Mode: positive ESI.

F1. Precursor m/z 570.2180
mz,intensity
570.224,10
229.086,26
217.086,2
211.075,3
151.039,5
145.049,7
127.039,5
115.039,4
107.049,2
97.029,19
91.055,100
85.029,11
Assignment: [M+NH4]+ of C26H32O13; a weak lead is O=C(OCc1ccccc1)c1ccccc1OC1OC(COC2OC(CO)C(O)C(O)C2O)C(O)C(O)C1O or something close to it. RT = 313 s.
Chance of each structure for C26H32O13 [M+NH4]+: O=C(OCc1ccccc1)c1ccccc1OC1OC(COC2OC(CO)C(O)C(O)C2O)C(O)C(O)C1O, p=18%; something else, p=82%
Peaks: 570.224 C26H36NO13+ (precursor); 229.086 C14H13O3+; 151.039 C8H7O3+; 145.049 C6H9O4+; 127.039 C6H7O3+; 97.029 C5H5O2+; 91.055 C7H7+; 85.029 C4H5O2+

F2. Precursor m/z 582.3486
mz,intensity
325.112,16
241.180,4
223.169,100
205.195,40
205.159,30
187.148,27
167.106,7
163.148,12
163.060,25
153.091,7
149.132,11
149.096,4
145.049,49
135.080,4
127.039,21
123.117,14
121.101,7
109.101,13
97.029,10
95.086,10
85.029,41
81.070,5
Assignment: Ion C27H52NO12+, likely [M+NH4]+ of C27H48O12; structure open. Class: Prenol lipids. RT = 313 s.
Chance of each structure for C27H48O12 [M+NH4]+: Dendronobiloside a, CC(C)C1CCC2(C)C(COC3OC(CO)C(O)C(O)C3O)CCC2C1COC1OC(CO)C(O)C(O)C1O, p=36%; something else, p=64%
Peaks: 325.112 C12H21O10+; 241.180 C14H25O3+; 223.169 C14H23O2+; 205.195 C15H25+; 205.159 C14H21O+; 187.148 C14H19+; 167.106 C10H15O2+; 163.148 C12H19+; 163.060 C6H11O5+; 153.091 C9H13O2+; 149.132 C11H17+; 149.096 C10H13O+; 145.049 C6H9O4+; 127.039 C6H7O3+; 123.117 C9H15+; 121.101 C9H13+; 109.101 C8H13+; 97.029 C5H5O2+; 95.086 C7H11+; 85.029 C4H5O2+; 81.070 C6H9+

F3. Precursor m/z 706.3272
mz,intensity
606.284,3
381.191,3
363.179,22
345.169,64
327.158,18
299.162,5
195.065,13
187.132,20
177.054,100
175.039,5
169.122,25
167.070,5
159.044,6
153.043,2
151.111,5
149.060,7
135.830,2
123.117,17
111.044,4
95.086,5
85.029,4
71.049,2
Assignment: Best ion formula, uncertain: C32H52NO16+. This scan alone may not settle the call. RT = 310 s.
Peaks: 345.169 C20H25O5+; 327.158 C20H23O4+; 195.065 C10H11O4+; 187.132 C10H19O3+; 177.054 C10H9O3+; 175.039 C10H7O3+; 169.122 C10H17O2+; 167.070 C9H11O3+; 159.044 C10H7O2+; 151.111 C10H15O+; 149.060 C9H9O2+; 123.117 C9H15+; 111.044 C6H7O2+; 95.086 C7H11+; 85.029 C4H5O2+

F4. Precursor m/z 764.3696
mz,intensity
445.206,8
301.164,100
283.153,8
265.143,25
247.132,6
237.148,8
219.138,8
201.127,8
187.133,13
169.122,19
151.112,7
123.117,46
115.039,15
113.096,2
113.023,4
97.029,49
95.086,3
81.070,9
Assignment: Best ion formula, uncertain: C35H58NO17+. RT = 315 s.
Peaks: 445.206 C21H33O10+; 301.164 C15H25O6+; 283.153 C15H23O5+; 265.143 C15H21O4+; 247.132 C15H19O3+; 237.148 C14H21O3+; 219.138 C14H19O2+; 201.127 C14H17O+; 187.133 C10H19O3+; 169.122 C10H17O2+; 151.112 C10H15O+; 123.117 C9H15+; 115.039 C5H7O3+; 97.029 C5H5O2+; 81.070 C6H9+

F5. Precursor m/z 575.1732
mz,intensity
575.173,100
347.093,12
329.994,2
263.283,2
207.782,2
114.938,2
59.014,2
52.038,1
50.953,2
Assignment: Best ion formula, uncertain: C26H32NaO13+. RT = 314 s

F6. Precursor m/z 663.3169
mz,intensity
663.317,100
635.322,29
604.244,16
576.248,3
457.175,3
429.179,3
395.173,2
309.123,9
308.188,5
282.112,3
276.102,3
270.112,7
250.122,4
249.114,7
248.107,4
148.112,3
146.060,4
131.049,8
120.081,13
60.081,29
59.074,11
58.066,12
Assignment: Best ion formula, uncertain: C39H43N4O6+. RT = 310 s.
Chance of each structure for C39H42N4O6 [M+H]+: C[N+](C)(C)C(Cc1ccccc1)C(=O)NC1C(O)=NC(Cc2ccccc2)C(O)=NC(C(=O)[O-])Cc2ccc(cc2)OC1c1ccccc1 (in silico), p=15%; something else, p=85%
Peaks: 663.317 C39H43N4O6+ (precursor); 635.322 C38H43N4O5+ loss of CO; 604.244 C36H34N3O6+ loss of C3H9N; 576.248 C35H34N3O5+ loss of C4H9NO; 457.175 C27H25N2O5+; 309.123 C18H17N2O3+; 308.188 C20H24N2O+•; 282.112 C17H16NO3+; 276.102 C18H14NO2+; 270.112 C16H16NO3+; 250.122 C17H16NO+; 249.114 C15H13N4+; 248.107 C17H14NO+; 148.112 C10H14N+; 146.060 C9H8NO+; 131.049 C9H7O+; 120.081 C8H10N+; 60.081 C3H10N+; 58.066 C3H8N+

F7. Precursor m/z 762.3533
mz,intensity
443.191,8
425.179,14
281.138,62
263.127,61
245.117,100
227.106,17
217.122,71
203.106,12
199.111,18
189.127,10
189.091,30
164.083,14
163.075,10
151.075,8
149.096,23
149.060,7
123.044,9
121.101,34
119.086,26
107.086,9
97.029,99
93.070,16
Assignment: Ion C35H56NO17+, likely [M+NH4]+ of C35H52O17; structure open. RT = 310 s.
Peaks: 443.191 C21H31O10+; 281.138 C15H21O5+; 263.127 C15H19O4+; 245.117 C15H17O3+; 227.106 C15H15O2+; 217.122 C14H17O2+; 203.106 C13H15O2+; 199.111 C14H15O+; 189.127 C13H17O+; 189.091 C12H13O2+; 164.083 C10H12O2+•; 163.075 C10H11O2+; 151.075 C9H11O2+; 149.096 C10H13O+; 149.060 C9H9O2+; 123.044 C7H7O2+; 121.101 C9H13+; 119.086 C9H11+; 107.086 C8H11+; 97.029 C5H5O2+; 93.070 C7H9+

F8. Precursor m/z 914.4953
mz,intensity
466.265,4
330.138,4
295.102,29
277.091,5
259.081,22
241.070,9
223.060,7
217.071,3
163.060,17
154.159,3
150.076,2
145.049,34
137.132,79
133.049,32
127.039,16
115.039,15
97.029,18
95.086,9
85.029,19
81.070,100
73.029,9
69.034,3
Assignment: Best ion formula, uncertain: C42H76NO20+. RT = 317 s.
Peaks: 295.102 C11H19O9+; 277.091 C11H17O8+; 259.081 C11H15O7+; 241.070 C11H13O6+; 223.060 C11H11O5+; 163.060 C6H11O5+; 145.049 C6H9O4+; 137.132 C10H17+; 133.049 C5H9O4+; 127.039 C6H7O3+; 115.039 C5H7O3+; 97.029 C5H5O2+; 95.086 C7H11+; 85.029 C4H5O2+; 81.070 C6H9+; 73.029 C3H5O2+

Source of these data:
Sample origin: Gardenia jasminoides
Instrument: Orbitrap Fusion
Material: flower
Setting: botanical garden, adult live plants
Study: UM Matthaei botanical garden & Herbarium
